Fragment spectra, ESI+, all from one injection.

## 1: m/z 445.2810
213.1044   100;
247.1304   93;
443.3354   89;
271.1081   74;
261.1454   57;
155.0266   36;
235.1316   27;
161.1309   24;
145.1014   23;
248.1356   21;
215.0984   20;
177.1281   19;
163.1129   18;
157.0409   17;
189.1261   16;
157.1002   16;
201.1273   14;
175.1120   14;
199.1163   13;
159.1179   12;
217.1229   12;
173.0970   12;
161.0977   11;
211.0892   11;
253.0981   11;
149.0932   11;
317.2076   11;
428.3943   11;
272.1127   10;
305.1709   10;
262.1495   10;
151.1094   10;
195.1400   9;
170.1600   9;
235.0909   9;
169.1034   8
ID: Small ions: 157.1002 C12H13+. No confident formula. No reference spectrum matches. Elutes at 4.1 min.

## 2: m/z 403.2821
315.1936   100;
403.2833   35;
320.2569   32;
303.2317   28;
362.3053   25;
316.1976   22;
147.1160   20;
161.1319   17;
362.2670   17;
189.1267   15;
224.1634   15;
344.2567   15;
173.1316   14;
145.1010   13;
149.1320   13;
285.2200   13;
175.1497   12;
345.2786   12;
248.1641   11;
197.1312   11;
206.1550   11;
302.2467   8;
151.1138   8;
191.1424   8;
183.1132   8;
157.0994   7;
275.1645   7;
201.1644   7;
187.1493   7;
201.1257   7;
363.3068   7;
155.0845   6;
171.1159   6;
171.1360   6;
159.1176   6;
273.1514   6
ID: Small ions: 173.1316 C13H17+, 171.1159 C13H15+. No confident formula. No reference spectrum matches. Elutes at 4.7 min.

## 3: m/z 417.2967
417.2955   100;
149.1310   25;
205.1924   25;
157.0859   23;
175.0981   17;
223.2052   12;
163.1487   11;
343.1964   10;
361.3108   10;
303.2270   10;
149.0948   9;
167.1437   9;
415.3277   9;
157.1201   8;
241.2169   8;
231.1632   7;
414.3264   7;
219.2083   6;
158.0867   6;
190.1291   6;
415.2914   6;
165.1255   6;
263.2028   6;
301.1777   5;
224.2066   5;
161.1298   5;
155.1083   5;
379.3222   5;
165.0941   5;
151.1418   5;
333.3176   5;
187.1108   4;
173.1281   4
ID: Small ions: 173.1281 C8H17N2O2+, 157.0859 C8H13O3+. No confident formula. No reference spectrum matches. Elutes at 4.3 min.

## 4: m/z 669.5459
303.2320   100 <C20H31O2+>;
157.0853   30 <C8H13O3+>;
285.2210   22 <C20H29O+>;
304.2351   21;
159.1015   18 <C8H15O3+>;
187.1477   16 <C14H19+>;
345.2797   15;
171.1165   15 <C13H15+>;
161.1323   14;
205.1591   14 <C14H21O+>;
175.0958   13 <C8H15O4+>;
147.1163   13;
221.1521   13;
145.1001   13;
149.1320   12;
175.1470   12 <C13H19+>;
163.1478   12;
151.1114   11;
305.2462   10 <C20H33O2+>;
185.1326   10 <C14H17+>;
189.1262   10 <C13H17O+>;
201.1631   10 <C15H21+>;
289.2540   10;
203.1419   10 <C14H19O+>;
173.1319   9 <C13H17+>;
191.1424   9 <C13H19O+>;
207.1379   8 <C13H19O2+>;
321.2415   8 <C20H33O3+>;
267.2108   7 <C20H27+>;
177.1263   6 <C12H17O+>;
257.2263   6 <C19H29+>;
181.1222   6 <C11H17O2+>;
177.1643   6 <C13H21+>;
189.1632   5 <C14H21+>;
455.3888   4 <C31H51O2+>;
163.1112   4 <C11H15O+>
ID: Ion formula probably C43H73O5+. Elutes at 4.6 min.

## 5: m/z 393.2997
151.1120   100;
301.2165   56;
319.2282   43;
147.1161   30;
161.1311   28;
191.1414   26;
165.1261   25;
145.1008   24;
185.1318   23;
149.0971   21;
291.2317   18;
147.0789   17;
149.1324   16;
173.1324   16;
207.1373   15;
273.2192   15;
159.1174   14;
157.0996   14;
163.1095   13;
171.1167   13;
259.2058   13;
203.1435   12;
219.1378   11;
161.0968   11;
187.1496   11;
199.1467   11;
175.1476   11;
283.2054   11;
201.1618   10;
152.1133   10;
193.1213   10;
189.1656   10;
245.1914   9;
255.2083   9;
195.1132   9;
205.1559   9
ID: Small ions: 173.1324 C13H17+, 171.1167 C13H15+. No confident formula. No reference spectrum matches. Elutes at 4.5 min.

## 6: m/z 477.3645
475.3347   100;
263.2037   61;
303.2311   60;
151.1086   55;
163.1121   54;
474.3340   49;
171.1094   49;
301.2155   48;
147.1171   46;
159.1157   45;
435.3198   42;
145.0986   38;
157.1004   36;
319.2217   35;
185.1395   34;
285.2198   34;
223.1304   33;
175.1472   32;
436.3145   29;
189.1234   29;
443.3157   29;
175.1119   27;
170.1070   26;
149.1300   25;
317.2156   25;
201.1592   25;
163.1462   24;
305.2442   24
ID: Small ions: 163.1121 C11H15O+, 157.1004 C12H13+. No confident formula. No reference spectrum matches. Elutes at 4.4 min.

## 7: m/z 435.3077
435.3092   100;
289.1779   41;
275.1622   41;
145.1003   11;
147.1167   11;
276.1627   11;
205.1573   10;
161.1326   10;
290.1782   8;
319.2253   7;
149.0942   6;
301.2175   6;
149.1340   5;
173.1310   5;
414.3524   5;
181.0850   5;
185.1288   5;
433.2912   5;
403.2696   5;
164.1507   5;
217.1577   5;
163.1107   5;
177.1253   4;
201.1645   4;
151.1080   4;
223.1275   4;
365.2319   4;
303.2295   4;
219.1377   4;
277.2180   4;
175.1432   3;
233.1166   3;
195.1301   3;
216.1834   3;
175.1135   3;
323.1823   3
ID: No confident formula. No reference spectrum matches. Elutes at 4.1 min.

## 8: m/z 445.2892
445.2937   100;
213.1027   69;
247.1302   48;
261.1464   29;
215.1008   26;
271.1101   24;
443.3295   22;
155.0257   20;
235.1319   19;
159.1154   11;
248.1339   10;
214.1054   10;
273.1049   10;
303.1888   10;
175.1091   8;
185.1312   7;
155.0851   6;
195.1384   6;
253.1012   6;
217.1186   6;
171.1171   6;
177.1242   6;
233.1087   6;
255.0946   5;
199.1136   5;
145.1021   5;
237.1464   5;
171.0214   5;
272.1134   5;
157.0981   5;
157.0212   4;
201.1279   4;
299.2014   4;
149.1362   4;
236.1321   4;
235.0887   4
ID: Small ions: 171.1171 C13H15+, 155.0851 C12H11+. No confident formula. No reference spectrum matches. Elutes at 4.2 min.

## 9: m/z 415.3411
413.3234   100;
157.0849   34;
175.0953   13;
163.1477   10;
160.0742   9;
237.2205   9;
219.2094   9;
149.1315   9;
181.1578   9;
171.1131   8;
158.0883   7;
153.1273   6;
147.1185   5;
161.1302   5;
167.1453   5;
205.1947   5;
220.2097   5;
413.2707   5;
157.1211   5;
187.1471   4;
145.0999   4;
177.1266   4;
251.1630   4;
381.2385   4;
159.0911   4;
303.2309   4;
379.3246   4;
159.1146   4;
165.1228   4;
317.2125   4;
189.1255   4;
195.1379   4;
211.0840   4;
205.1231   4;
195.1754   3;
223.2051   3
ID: Ion formula probably C24H47O5+. Elutes at 4.3 min.

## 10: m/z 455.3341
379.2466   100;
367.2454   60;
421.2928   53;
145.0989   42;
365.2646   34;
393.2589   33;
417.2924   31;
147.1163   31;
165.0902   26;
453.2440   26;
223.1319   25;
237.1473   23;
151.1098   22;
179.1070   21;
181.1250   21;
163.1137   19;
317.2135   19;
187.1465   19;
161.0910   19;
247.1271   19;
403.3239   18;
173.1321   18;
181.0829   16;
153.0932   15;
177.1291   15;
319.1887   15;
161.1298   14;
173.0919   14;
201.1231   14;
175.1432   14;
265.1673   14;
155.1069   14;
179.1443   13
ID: Small ions: 173.1321 C13H17+, 173.0919 C7H13N2O3+, 155.1069 C9H15O2+. Tentative formulas, best first: C22H43N6O4+, score 0.10. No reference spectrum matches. Elutes at 4.4 min.

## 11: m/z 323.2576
151.1108   100;
147.1161   45;
263.1991   28 <C17H27O2+ (loss of C3H8O)>;
217.1955   22 <C16H25+ (loss of C4H10O3)>;
149.0949   20 <C10H13O+ (loss of C10H22O2)>;
161.1322   18;
165.1272   14 <C11H17O+ (loss of C9H18O2)>;
153.1268   14 <C10H17O+ (loss of C10H18O2)>;
245.1897   14 <C17H25O+ (loss of C3H10O2)>;
167.1059   13 <C10H15O2+ (loss of C10H20O)>;
175.1104   13;
163.1110   12 <C11H15O+ (loss of C9H20O2)>;
235.2040   11;
157.0994   10;
145.1009   10;
175.1487   8 <C13H19+ (loss of C7H16O3)>;
152.1141   7;
185.1325   7;
149.1319   6;
171.1155   6 <C13H15+ (loss of C7H20O3)>;
148.1197   4;
161.0950   4 <C11H13O+ (loss of C9H22O2)>;
218.1970   4;
159.1170   4 <C12H15+ (loss of C8H20O3)>;
189.1269   4;
147.0807   4;
303.2339   4;
176.1517   4;
281.2105   4;
183.1126   4;
201.1643   4;
236.2089   3;
163.1475   3;
225.0789   3;
173.1290   3
ID: C20H35O3+; most likely C20H34O3 as [M+H]+. No structure assigned. Confidence 0.82. Elutes at 4.3 min.

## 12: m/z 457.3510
457.3491   100 <C26H49O6+ (precursor)>;
157.0847   81 <C8H13O3+>;
175.0963   56 <C8H15O4+>;
343.2210   15;
161.1321   14;
158.0888   11;
151.1146   9;
176.0984   9;
171.1194   8;
221.1160   8 <C13H17O3+>;
177.1597   7;
153.1261   7;
185.1316   7 <C14H17+>;
263.2008   7;
201.1674   7;
163.1091   6;
147.0809   6 <C10H11O+>;
287.1698   5;
209.0744   5;
195.1751   5
ID: Ion formula probably C26H49O6+. A better scan would help confirm this. Confidence 0.72. Elutes at 4.1 min.

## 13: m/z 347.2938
305.2475   100 <C20H33O2+ (loss of C3H6)>;
163.1469   55;
145.1003   47;
161.1315   47;
175.1470   46 <C13H19+ (loss of C10H20O2)>;
177.1634   45 <C13H21+ (loss of C10H18O2)>;
303.2344   43;
235.1681   40 <C15H23O2+ (loss of C8H16)>;
147.1147   39;
149.1323   38;
171.1161   37 <C13H15+ (loss of C10H24O2)>;
249.1848   33 <C16H25O2+ (loss of C7H14)>;
199.1471   27;
201.1630   25 <C15H21+ (loss of C8H18O2)>;
191.1797   24 <C14H23+ (loss of C9H16O2)>;
157.0993   24;
149.0979   19;
185.1322   19 <C14H17+ (loss of C9H22O2)>;
306.2522   19;
189.1621   18;
269.2232   18;
159.1165   18 <C12H15+ (loss of C11H24O2)>;
173.1338   18;
221.1526   18 <C14H21O2+ (loss of C9H18)>;
187.1468   16 <C14H19+ (loss of C9H20O2)>;
207.1367   15 <C13H19O2+ (loss of C10H20)>;
287.2337   15;
236.1718   14;
148.1203   12;
147.0794   10 <C10H11O+>;
190.1662   10;
347.2953   10 <C23H39O2+ (precursor)>;
161.0974   9;
164.1529   9;
197.1336   9;
263.1999   9 <C17H27O2+ (loss of C6H12)>
ID: Likely the lipid FA 20:4 ester of isopropanol (C23H38O2, [M+H]+). Confidence 0.76. Elutes at 4.6 min.

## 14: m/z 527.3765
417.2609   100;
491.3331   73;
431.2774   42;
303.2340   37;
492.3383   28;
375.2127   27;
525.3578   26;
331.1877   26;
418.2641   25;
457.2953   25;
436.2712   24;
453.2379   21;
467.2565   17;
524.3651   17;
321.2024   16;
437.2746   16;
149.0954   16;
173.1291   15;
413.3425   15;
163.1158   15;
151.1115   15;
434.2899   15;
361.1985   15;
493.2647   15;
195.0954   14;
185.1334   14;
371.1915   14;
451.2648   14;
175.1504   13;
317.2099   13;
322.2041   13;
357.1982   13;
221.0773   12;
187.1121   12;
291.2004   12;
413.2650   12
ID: No confident formula. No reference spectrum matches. Elutes at 4.2 min.

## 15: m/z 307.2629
149.1317   100;
173.1315   88;
145.1008   87;
147.1162   74;
307.2633   70 <C20H35O2+ (precursor)>;
159.1158   64 <C12H15+ (loss of C8H20O2)>;
163.1475   53;
187.1476   44;
161.1324   42;
149.0949   37 <C10H13O+ (loss of C10H22O)>;
151.1478   36 <C11H19+ (loss of C9H16O2)>;
165.1640   36 <C12H21+ (loss of C8H14O2)>;
163.1110   33 <C11H15O+ (loss of C9H20O)>;
223.1700   27;
209.1527   26 <C13H21O2+ (loss of C7H14)>;
195.1360   22;
177.1258   21;
175.1470   21 <C13H19+ (loss of C7H16O2)>;
181.1210   20;
271.2417   20 <C20H31+ (loss of 2 H2O)>;
289.2504   19;
189.1632   18 <C14H21+ (loss of C6H14O2)>;
191.1422   17 <C13H19O+ (loss of C7H16O)>;
237.1863   17;
177.1625   17 <C13H21+ (loss of C7H14O2)>;
167.1065   15 <C10H15O2+ (loss of C10H20)>;
179.1783   14 <C13H23+ (loss of C7H12O2)>;
205.1577   13 <C14H21O+ (loss of C6H14O)>;
151.1115   13;
174.1361   13;
191.1770   12;
160.1205   11;
146.1031   10;
153.0911   10 <C9H13O2+ (loss of C11H22)>;
201.1636   9;
251.2020   9
ID: A weak lead: FA 20:3, C20H34O2, [M+H]+. Confidence 0.51. Elutes at 4.5 min.

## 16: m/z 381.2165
345.2396   100 <C20H34NaO3+ (loss of HCl)>;
303.1937   17 <C17H28NaO3+ (loss of C3H7Cl)>;
381.2165   13 <C20H35ClNaO3+ (precursor)>;
346.2439   13;
151.1124   8;
307.2271   5;
165.1281   5 <C11H17O+>;
223.1311   4;
169.1235   4;
171.1167   4;
173.1303   4;
145.1000   3;
191.1408   3
ID: Ion formula probably C20H35ClNaO3+. Confidence 0.74. Elutes at 4.3 min.

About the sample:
Acquired on: maXis
Run details: method: LC-MS/MS, maXis Q-ToF, positive mode; run type: standard; material: synthetic acyl ester mixture with fatty acid C20:3
Data set: Synthetic mixtures of acyl esters
